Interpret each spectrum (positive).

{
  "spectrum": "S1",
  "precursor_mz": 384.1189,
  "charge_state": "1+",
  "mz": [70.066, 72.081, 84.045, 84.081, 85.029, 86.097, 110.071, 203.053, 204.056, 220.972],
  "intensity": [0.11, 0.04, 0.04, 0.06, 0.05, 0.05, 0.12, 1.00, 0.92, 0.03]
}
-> Losses from the precursor: C6H12O6 to 204.056. Fragments with one fitting formula: 110.071 C5H8N3+, 86.097 C5H12N+, 84.081 C5H10N+, 70.066 C4H8N+. Retention 0.3 min.

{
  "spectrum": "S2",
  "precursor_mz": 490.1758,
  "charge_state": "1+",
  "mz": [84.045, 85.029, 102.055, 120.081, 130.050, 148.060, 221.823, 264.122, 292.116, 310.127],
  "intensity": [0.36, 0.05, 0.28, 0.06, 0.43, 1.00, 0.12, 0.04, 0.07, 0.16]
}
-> Fragments with one fitting formula: 148.060 C5H10NO4+, 130.050 C5H8NO3+, 120.081 C8H10N+, 102.055 C4H8NO2+, 84.045 C4H6NO+. Possible markers: 84.045 (glutamate or glutamine fragment). Retention 0.3 min.

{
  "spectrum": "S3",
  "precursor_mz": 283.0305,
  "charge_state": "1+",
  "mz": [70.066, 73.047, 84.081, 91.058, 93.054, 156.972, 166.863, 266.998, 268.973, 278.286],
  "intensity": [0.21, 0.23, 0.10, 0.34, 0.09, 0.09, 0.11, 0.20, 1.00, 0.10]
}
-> Fragments with one fitting formula: 93.054 C3H9O3+, 70.066 C4H8N+. Possible markers: 70.066 (proline immonium). Retention 0.5 min.

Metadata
Organisms in the study include: Botrytis cinerea, Bacillus subtilis
Acquired on: Q Exactive HF
Preparation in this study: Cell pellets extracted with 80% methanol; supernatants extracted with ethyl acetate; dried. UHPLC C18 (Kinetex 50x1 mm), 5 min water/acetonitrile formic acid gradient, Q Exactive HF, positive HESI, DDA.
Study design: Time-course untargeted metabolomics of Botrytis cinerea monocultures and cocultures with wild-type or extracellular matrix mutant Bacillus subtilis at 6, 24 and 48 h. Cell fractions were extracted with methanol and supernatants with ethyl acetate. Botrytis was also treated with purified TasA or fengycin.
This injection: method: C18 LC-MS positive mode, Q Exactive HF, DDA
Study: Botrytis-Bacillus - Interaction
Repository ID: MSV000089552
